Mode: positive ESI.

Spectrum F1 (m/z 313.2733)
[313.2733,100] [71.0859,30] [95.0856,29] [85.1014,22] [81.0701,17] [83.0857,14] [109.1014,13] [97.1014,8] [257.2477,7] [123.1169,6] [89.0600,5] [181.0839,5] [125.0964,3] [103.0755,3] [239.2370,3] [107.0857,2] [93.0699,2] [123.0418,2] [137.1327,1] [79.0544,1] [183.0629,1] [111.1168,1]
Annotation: Likely the lipid MG 16:0 (C19H38O4, [M+H-H2O]+). Confidence 0.78. Observed at 733 s.
Peak assignments: 313.2733: precursor; 257.2477: C16H33O2+ (loss of C3H4O); 239.2370: C16H31O+ (loss of C3H6O2); 137.1327: C10H17+; 125.0964: C8H13O+; 123.1169: C9H15+; 109.1014: C8H13+; 107.0857: C8H11+; 103.0755: C5H11O2+; 97.1014: C7H13+; 95.0856: C7H11+; 93.0699: C7H9+; 85.1014: C6H13+; 83.0857: C6H11+; 81.0701: C6H9+; 79.0544: C6H7+; 71.0859: C5H11+

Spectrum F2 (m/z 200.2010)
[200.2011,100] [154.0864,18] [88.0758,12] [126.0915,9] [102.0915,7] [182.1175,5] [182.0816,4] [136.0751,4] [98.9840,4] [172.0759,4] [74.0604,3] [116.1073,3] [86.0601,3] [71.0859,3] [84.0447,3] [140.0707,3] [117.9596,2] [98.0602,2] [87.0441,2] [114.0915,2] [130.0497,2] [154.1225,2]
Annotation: Likely formula C12H25NO ([M+H]+, ion C12H26NO+). Observed at 734 s.

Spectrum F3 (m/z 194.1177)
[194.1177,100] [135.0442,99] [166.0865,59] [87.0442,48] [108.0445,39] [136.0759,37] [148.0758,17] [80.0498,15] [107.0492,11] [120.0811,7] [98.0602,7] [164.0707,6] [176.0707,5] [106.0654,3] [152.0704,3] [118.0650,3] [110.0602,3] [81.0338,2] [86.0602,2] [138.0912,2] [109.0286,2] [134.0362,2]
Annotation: Likely formula C11H15NO2 ([M+H]+, ion C11H16NO2+). Confidence 0.85. Observed at 734 s.
Ranked candidates: isoproterenol, CC(C)NCC(O)c1ccc(O)c(O)c1 as [M+H-H2O]+: 5%; 2-phenyl-2-(propylamino)acetic acid, CCCNC(C(=O)O)c1ccccc1 as [M+H]+: 5%; 2-phenyl-2-(propan-2-ylamino)acetic acid, CC(C)NC(C(=O)O)c1ccccc1 as [M+H]+: 3%; other: 87%
Peak assignments: 194.1177: precursor; 166.0865: C9H12NO2+ (loss of C2H4); 164.0707: C9H10NO2+ (loss of C2H6); 148.0758: C9H10NO+ (loss of C2H6O); 136.0759: C8H10NO+ (loss of C3H6O); 135.0442: C8H7O2+ (loss of C3H9N); 120.0811: C8H10N+ (loss of C3H6O2); 108.0445: C6H6NO+ (loss of C5H10O); 107.0492: C7H7O+ (loss of C4H9NO); 98.0602: C5H8NO+ (loss of C6H8O); 87.0442: C4H7O2+; 80.0498: C5H6N+

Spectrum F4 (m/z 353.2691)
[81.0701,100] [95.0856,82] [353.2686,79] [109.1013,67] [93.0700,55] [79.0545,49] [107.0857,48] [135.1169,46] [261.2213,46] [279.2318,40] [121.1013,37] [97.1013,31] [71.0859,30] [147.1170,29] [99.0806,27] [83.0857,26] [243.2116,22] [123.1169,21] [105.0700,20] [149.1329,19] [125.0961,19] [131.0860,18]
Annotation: Tentatively the lipid MG 18:2;O (C21H38O5, [M+H-H2O]+). Confidence 0.54. Observed at 737 s.
Peak assignments: 353.2686: precursor; 279.2318: C18H31O2+ (loss of C3H6O2); 261.2213: C18H29O+ (loss of C3H8O3); 243.2116: C18H27+; 149.1329: C11H17+; 147.1170: C11H15+; 135.1169: C10H15+; 131.0860: C10H11+; 125.0961: C8H13O+; 123.1169: C9H15+; 121.1013: C9H13+; 109.1013: C8H13+; 107.0857: C8H11+; 105.0700: C8H9+; 99.0806: C6H11O+; 97.1013: C7H13+; 95.0856: C7H11+; 93.0700: C7H9+; 83.0857: C6H11+; 81.0701: C6H9+; 79.0545: C6H7+; 71.0859: C5H11+

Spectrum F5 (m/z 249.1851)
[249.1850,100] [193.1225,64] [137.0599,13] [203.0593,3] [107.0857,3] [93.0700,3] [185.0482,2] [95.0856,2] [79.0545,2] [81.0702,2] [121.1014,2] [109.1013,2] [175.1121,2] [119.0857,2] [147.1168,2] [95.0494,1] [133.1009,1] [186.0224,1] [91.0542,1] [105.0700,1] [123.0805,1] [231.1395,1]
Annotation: Likely 3',5'-Bis(tert-butyl)-4'-hydroxyacetophenone, CC(=O)c1cc(C(C)(C)C)c(O)c(C(C)(C)C)c1 (C16H24O2, [M+H]+). Confidence 0.82. Observed at 737 s.
Ranked candidates for C16H24O2 [M+H]+: 3',5'-Bis(tert-butyl)-4'-hydroxyacetophenone, CC(=O)c1cc(C(C)(C)C)c(O)c(C(C)(C)C)c1: 82%; 1-(3,5-dibutyl-4-hydroxyphenyl)ethanone, CCCCc1cc(C(C)=O)cc(CCCC)c1O: 4%; other: 14%
Peak assignments: 249.1850: precursor; 193.1225: C12H17O2+ (piece *c1cc(C(C)=O)cc(C(C)(C)C)c1O); 137.0599: C8H9O2+; 107.0857: C8H11+

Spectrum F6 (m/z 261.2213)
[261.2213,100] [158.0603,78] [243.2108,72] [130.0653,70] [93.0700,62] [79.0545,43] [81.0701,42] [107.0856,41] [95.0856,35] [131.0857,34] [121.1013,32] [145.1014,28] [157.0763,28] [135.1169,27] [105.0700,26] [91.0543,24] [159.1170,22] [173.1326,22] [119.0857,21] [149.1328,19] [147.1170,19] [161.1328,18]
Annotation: Ion formula C18H29O+; adduct and structure open. Likely class: Fatty Acyls. Confidence 1.00. Observed at 738 s.
Peak assignments: 261.2213: precursor; 243.2108: C18H27+ (loss of H2O); 173.1326: C13H17+ (loss of C5H12O); 161.1328: C12H17+; 159.1170: C12H15+; 149.1328: C11H17+; 147.1170: C11H15+; 145.1014: C11H13+; 135.1169: C10H15+; 131.0857: C10H11+; 121.1013: C9H13+; 119.0857: C9H11+; 107.0856: C8H11+; 105.0700: C8H9+; 95.0856: C7H11+; 93.0700: C7H9+; 91.0543: C7H7+; 81.0701: C6H9+; 79.0545: C6H7+

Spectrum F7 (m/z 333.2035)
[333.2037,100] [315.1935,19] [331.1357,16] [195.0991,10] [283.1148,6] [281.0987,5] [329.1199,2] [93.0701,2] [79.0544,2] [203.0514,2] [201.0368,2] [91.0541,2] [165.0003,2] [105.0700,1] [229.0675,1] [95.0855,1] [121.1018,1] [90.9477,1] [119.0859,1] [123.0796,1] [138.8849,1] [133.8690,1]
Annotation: Ion formula C18H30NaO4+; adduct and structure open. This scan alone may not settle the call. Confidence 0.93. Observed at 739 s.
Peak assignments: 333.2037: precursor; 315.1935: C18H28NaO3+ (loss of H2O); 195.0991: C9H16NaO3+; 123.0796: C8H11O+; 121.1018: C9H13+; 119.0859: C9H11+; 105.0700: C8H9+; 95.0855: C7H11+; 93.0701: C7H9+; 91.0541: C7H7+; 79.0544: C6H7+

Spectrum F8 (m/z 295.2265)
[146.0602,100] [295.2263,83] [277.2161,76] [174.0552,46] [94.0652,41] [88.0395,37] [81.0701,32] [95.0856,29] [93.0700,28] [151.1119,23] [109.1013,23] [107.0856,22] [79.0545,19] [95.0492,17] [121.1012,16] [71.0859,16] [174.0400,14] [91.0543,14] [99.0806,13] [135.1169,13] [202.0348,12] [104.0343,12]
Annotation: Likely formula C18H30O3 ([M+H]+, ion C18H31O3+). Confidence 0.85. Observed at 741 s.
Peak assignments: 295.2263: precursor; 277.2161: C18H29O2+ (loss of H2O); 151.1119: C10H15O+; 135.1169: C10H15+; 121.1012: C9H13+; 109.1013: C8H13+; 107.0856: C8H11+; 99.0806: C6H11O+; 95.0856: C7H11+; 95.0492: C6H7O+; 93.0700: C7H9+; 91.0543: C7H7+; 81.0701: C6H9+; 79.0545: C6H7+; 71.0859: C5H11+

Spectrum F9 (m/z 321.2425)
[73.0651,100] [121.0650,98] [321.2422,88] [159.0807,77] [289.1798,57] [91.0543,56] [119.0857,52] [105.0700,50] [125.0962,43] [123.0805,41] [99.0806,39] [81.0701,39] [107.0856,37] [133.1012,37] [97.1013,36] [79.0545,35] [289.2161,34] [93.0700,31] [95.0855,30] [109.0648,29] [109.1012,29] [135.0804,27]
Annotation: Likely formula C20H32O3 ([M+H]+, ion C20H33O3+). Confidence 0.76. Observed at 741 s.
Peak assignments: 321.2422: precursor; 289.2161: C19H29O2+ (loss of CH4O); 159.0807: C11H11O+; 135.0804: C9H11O+; 133.1012: C10H13+; 125.0962: C8H13O+; 123.0805: C8H11O+; 121.0650: C8H9O+; 119.0857: C9H11+; 109.1012: C8H13+; 109.0648: C7H9O+; 107.0856: C8H11+; 105.0700: C8H9+; 99.0806: C6H11O+; 97.1013: C7H13+; 95.0855: C7H11+; 93.0700: C7H9+; 91.0543: C7H7+; 81.0701: C6H9+; 79.0545: C6H7+; 73.0651: C4H9O+

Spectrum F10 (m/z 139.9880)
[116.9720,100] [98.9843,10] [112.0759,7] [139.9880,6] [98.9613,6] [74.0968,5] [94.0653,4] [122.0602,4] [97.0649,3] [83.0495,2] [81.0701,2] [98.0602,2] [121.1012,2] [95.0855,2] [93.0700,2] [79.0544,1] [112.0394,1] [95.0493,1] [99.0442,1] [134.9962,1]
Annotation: Reads as inorganic or metal-containing ion. Confidence 0.80. Observed at 746 s.

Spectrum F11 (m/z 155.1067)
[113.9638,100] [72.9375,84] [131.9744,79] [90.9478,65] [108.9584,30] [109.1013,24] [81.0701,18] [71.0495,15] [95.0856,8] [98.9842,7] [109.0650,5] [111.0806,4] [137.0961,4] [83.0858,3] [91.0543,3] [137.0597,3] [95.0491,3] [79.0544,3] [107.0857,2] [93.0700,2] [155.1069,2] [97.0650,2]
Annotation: Likely formula C9H14O2 ([M+H]+, ion C9H15O2+). Much of the strong signal is not assigned to this ion. Observed at 748 s.

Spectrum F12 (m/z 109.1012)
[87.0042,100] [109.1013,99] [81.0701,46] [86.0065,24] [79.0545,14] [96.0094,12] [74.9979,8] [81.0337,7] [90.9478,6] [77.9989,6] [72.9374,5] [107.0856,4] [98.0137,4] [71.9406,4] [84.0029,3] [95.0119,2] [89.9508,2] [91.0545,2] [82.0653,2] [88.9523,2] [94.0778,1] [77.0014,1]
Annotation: Ion formula C8H13+; adduct and structure open. Observed at 748 s.

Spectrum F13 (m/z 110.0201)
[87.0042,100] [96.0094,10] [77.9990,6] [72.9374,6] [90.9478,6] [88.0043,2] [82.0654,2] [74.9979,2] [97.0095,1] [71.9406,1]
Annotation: Reads as magnesium adduct ion (MgC2H4N3O+). Confidence 0.92. Observed at 749 s.

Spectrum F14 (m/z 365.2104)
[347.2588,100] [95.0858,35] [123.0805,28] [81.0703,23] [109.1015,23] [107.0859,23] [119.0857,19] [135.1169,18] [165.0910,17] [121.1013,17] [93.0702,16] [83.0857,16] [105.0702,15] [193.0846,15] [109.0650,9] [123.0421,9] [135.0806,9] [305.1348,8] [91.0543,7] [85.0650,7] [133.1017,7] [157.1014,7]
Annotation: By mass alone: 157.1014 C12H13+, 135.1169 C10H15+, 135.0806 C9H11O+, 133.1017 C10H13+, 123.0805 C8H11O+, 121.1013 C9H13+, 119.0857 C9H11+, 109.1015 C8H13+, 109.0650 C7H9O+, 107.0859 C8H11+, 105.0702 C8H9+, 95.0858 C7H11+, 93.0702 C7H9+, 91.0543 C7H7+, 85.0650 C5H9O+, 83.0857 C6H11+, 81.0703 C6H9+. Observed at 750 s.

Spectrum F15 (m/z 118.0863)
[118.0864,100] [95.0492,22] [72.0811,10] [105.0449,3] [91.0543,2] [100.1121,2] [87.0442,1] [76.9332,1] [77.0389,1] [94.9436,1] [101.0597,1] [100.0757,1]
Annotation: Ion formula C5H12NO2+; adduct and structure open. Observed at 753 s.

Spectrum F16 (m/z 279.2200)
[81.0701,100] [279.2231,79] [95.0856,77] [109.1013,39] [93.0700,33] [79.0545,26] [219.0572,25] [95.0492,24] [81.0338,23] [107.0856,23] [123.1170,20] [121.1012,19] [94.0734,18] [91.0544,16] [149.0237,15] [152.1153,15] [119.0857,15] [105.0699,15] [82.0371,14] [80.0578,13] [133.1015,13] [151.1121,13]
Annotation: By mass alone: 79.0545 C6H7+. Observed at 755 s.

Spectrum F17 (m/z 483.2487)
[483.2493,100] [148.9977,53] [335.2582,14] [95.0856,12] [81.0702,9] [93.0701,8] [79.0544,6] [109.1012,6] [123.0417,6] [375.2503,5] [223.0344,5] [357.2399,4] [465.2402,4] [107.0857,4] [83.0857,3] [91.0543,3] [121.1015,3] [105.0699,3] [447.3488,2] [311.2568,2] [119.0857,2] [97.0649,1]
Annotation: Tentative composition C23H41NaO7P+. Confidence 0.58. Observed at 756 s.
Ranked candidates for C23H41O7P [M+Na]+: CCC=CCC=CCC=CCCCCCCCC(=O)OCC(O)COP(=O)(O)OCC: 47%; other: 53%
Peak assignments: 483.2493: precursor; 465.2402: C23H39NaO6P+ (loss of H2O); 375.2503: C21H36NaO4+; 335.2582: C21H35O3+; 311.2568: C17H36NaO3+; 223.0344: C5H13NaO6P+; 148.9977: C2H7NaO4P+; 123.0417: C5H8NaO2+; 121.1015: C9H13+; 109.1012: C8H13+; 107.0857: C8H11+; 105.0699: C8H9+; 95.0856: C7H11+; 93.0701: C7H9+; 91.0543: C7H7+; 83.0857: C6H11+; 81.0702: C6H9+; 79.0544: C6H7+

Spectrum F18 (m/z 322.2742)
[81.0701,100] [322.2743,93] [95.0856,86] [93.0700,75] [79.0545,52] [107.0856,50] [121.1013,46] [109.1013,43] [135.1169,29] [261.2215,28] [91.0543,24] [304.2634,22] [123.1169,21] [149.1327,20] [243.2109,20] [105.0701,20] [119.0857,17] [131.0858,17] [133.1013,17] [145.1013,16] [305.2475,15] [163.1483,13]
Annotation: Tentatively the lipid NAE 18:3 (C20H35NO2, [M+H]+). Confidence 0.58. Observed at 756 s.
Peak assignments: 322.2743: precursor; 305.2475: C20H33O2+ (loss of NH3); 304.2634: C20H34NO+ (loss of H2O); 261.2215: C18H29O+ (loss of C2H7NO); 243.2109: C18H27+ (loss of C2H9NO2); 163.1483: C12H19+; 149.1327: C11H17+; 145.1013: C11H13+; 135.1169: C10H15+; 133.1013: C10H13+; 131.0858: C10H11+; 123.1169: C9H15+; 121.1013: C9H13+; 119.0857: C9H11+; 109.1013: C8H13+; 107.0856: C8H11+; 105.0701: C8H9+; 95.0856: C7H11+; 93.0700: C7H9+; 91.0543: C7H7+; 81.0701: C6H9+; 79.0545: C6H7+

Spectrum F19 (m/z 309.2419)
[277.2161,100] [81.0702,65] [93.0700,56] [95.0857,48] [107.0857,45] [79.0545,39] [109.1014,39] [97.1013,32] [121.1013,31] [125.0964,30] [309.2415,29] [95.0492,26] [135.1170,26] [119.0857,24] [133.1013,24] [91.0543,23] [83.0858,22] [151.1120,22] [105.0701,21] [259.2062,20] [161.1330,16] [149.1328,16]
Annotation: Likely the lipid FA 18:3;O methyl ester (C19H32O3, [M+H]+). Confidence 0.74. Observed at 759 s.
Peak assignments: 309.2415: precursor; 277.2161: C18H29O2+ (loss of CH4O); 259.2062: C18H27O+ (loss of CH6O2); 161.1330: C12H17+; 151.1120: C10H15O+; 149.1328: C11H17+; 135.1170: C10H15+; 133.1013: C10H13+; 125.0964: C8H13O+; 121.1013: C9H13+; 119.0857: C9H11+; 109.1014: C8H13+; 107.0857: C8H11+; 105.0701: C8H9+; 97.1013: C7H13+; 95.0857: C7H11+; 95.0492: C6H7O+; 93.0700: C7H9+; 91.0543: C7H7+; 83.0858: C6H11+; 81.0702: C6H9+; 79.0545: C6H7+

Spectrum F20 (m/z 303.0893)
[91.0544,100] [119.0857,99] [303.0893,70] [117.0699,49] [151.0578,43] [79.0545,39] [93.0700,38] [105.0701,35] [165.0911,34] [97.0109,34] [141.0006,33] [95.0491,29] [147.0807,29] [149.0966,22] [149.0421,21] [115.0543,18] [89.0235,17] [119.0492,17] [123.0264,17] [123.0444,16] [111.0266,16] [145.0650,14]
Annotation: Losses from the precursor: C6H12O6 to 123.0264. Candidate ion formulas, none certain: C13H19O6S+ (score 0.76, explains 100%). The first would be C13H18O6S as [M+H]+. Under C13H19O6S+: peaks explained: 165.0911 C10H13O2+, 151.0578 C9H11S+, 149.0966 C10H13O+, 149.0421 C9H9S+, 147.0807 C10H11O+, 145.0650 C10H9O+, 141.0006 C6H5O2S+, 123.0444 C7H7O2+, 123.0264 C7H7S+, 119.0857 C9H11+, 119.0492 C8H7O+, 117.0699 C9H9+, 115.0543 C9H7+, 111.0266 C6H7S+, 105.0701 C8H9+, 97.0109 C5H5S+, 95.0491 C6H7O+, 93.0700 C7H9+, 91.0544 C7H7+, 89.0235 C3H5O3+, 79.0545 C6H7+. Observed at 762 s.

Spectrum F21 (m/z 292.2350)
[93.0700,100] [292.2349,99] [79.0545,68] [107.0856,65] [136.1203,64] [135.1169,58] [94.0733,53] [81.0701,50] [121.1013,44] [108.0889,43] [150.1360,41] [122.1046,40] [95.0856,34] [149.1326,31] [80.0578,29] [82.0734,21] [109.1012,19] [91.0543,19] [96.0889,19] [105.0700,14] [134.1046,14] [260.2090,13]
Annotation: Ion formula C19H31O2+; adduct and structure open. Likely class: Fatty Acyls. The selected precursor is its M+1 isotope peak. Confidence 0.98. Observed at 768 s.

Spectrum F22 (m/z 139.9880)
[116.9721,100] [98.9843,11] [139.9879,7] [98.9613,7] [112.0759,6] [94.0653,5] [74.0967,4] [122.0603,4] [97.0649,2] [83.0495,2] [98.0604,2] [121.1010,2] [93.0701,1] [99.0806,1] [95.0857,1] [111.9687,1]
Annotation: Reads as inorganic or metal-containing ion. Confidence 0.80. Observed at 769 s.

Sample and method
Sample origin: Solanum lycopersicum
MS platform: Q Exactive
Method: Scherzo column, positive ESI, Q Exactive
Material: Mesocarp
Extract: methanol-water (1:1)
Project: Tomato Endophyte Positive Mode
